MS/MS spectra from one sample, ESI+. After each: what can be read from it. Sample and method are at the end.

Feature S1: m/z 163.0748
163.076:100[precursor] 105.034:40[C7H5O+ loss of C3H6O] 127.074:8 127.974:6
Interpretation: Ion C10H11O2+, likely [M+H]+ of C10H10O2; structure open. Confidence 0.86. It comes off at 37 s.
Structure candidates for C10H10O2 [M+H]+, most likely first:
  Allyl benzoate, C=CCOC(=O)c1ccccc1: 0.34
  Benzoylacetone, CC(=O)CC(=O)c1ccccc1: 0.08
  1-(7-methoxycyclohepta-1,3,4,6-tetraen-1-yl)ethanone, COC1=CC=C=CC=C1C(C)=O: 0.05
  none of these: 0.53

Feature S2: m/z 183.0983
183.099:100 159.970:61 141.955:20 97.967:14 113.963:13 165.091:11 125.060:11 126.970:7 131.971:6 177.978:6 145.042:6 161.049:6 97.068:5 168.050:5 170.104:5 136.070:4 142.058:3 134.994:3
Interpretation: Likely inorganic or metal-containing ion. Confidence 0.80. It comes off at 54 s.

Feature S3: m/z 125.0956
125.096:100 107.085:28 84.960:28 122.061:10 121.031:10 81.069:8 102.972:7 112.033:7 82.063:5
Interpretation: Ion formula probably C8H13O+. It comes off at 57 s.

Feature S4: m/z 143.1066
143.107:100[precursor] 125.096:67[C8H13O+ loss of H2O] 85.064:28[C5H9O+ loss of C3H6O] 97.100:17[C7H13+ loss of CH2O2] 107.085:16[C8H11+ loss of 2 H2O] 126.100:4 83.087:3 131.974:3 120.044:2 129.046:2 127.052:2 125.018:2 84.957:1 113.954:1 120.979:1 132.977:1 138.945:1
Interpretation: Ion C8H15O2+, likely [M+H]+ of C8H14O2; structure open. A better scan would help confirm this. Confidence 0.74. It comes off at 57 s.

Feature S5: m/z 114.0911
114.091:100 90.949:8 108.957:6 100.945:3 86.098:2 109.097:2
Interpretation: Ion formula probably C6H12NO+. It comes off at 62 s.

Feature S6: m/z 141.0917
97.066:100[C6H9O+ loss of C2H4O] 141.092:39[precursor] 97.969:21 118.051:20 127.052:14 113.966:12 119.045:10 85.025:8 106.034:8 126.044:8 118.032:8 127.034:8 99.019:7 116.003:7 97.042:7 118.970:7 117.987:5
Interpretation: Ion formula probably C8H13O2+. A better scan would help confirm this. Confidence 0.89. It comes off at 64 s.

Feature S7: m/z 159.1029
141.091:100[C8H13O2+ loss of H2O] 97.068:17 146.961:14 123.081:13[C8H11O+ loss of 2 H2O] 113.966:12 124.999:10 131.974:10 113.061:9 106.989:9 133.984:7 147.073:7 95.084:6 153.000:6 142.096:5 143.015:5 103.042:5 97.969:5 139.032:5
Interpretation: Ion C8H15O3+, likely [M+H]+ of C8H14O3; structure open. A better scan would help confirm this. Confidence 0.80. It comes off at 68 s.

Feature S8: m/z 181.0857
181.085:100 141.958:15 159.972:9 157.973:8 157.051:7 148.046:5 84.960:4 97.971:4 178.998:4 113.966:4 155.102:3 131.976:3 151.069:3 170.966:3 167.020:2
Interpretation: Ion formula probably C10H13O3+. A better scan would help confirm this. It comes off at 70 s.

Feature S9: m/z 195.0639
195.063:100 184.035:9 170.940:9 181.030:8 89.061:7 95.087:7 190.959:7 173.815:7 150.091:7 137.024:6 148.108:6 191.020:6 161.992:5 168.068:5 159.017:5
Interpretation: Ion formula probably C8H12NaO4+. A better scan would help confirm this. It comes off at 74 s.

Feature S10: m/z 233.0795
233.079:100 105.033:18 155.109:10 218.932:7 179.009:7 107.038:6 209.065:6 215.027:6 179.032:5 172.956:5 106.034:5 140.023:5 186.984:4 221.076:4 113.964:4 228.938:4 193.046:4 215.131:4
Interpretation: Ion formula probably C11H14NaO4+. A better scan would help confirm this. It comes off at 74 s.

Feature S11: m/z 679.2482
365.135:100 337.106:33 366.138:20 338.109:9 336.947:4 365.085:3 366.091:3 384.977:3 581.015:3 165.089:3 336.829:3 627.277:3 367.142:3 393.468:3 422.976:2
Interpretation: Ion formula probably C35H35N8O5S+. A better scan would help confirm this. Confidence 0.74. It comes off at 85 s.
Structure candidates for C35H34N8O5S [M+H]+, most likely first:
  [C-]#[N+]C(=Cc1cc2c(s1)-c1ccc(N(C)CCOC(=O)NCc3ccc(COc4nc(N)nc5nc[nH]c45)cc3)cc1C2(C)C)C(=O)OC: 0.19
  COC(=O)C(C#N)=Cc1cc2c(s1)-c1ccc(N(C)CCOC(=O)NCc3ccc(COc4nc(N)nc5nc[nH]c45)cc3)cc1C2(C)C: 0.07
  none of these: 0.74

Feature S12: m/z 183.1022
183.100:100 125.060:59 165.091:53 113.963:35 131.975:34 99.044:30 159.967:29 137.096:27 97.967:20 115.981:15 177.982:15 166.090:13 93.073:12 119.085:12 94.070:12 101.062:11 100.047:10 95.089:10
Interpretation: Losses from the precursor: H2O to 165.091, CH2O2 to 137.096. Low-mass fragments fit 125.060 C7H9O2+. No confident formula. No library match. It comes off at 89 s.

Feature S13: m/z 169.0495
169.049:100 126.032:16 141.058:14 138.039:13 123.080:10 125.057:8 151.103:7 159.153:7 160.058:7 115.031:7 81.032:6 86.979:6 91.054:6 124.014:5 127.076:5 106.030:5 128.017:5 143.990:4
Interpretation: Ion C8H9O4+, likely [M+H]+ of C8H8O4; structure open. It comes off at 93 s.

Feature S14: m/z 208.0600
162.056:100[C9H8NO2+ loss of CH2O2] 190.050:29[C10H8NO3+ loss of H2O] 163.058:13 150.065:8 204.058:6 123.041:5 105.030:5 106.035:5 190.025:5 184.968:4 197.014:4 203.819:4 149.058:4 140.042:4 204.997:4 162.025:4 161.071:3 105.071:3
Interpretation: Ion C10H10NO4+, likely [M+H]+ of C10H9NO4; structure open. A better scan would help confirm this. Confidence 0.88. It comes off at 96 s.

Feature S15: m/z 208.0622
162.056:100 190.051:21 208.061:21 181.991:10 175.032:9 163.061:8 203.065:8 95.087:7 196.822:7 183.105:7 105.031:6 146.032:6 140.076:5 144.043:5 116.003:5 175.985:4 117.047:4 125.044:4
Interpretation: Ion formula probably C10H10NO4+. A better scan would help confirm this. It comes off at 97 s.

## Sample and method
Sample origin: Homo sapiens
Acquired on: maXis
This injection: material: feces
Project: Danone fermentation study
Keywords: fecal, fermentation, fermented foods
MassIVE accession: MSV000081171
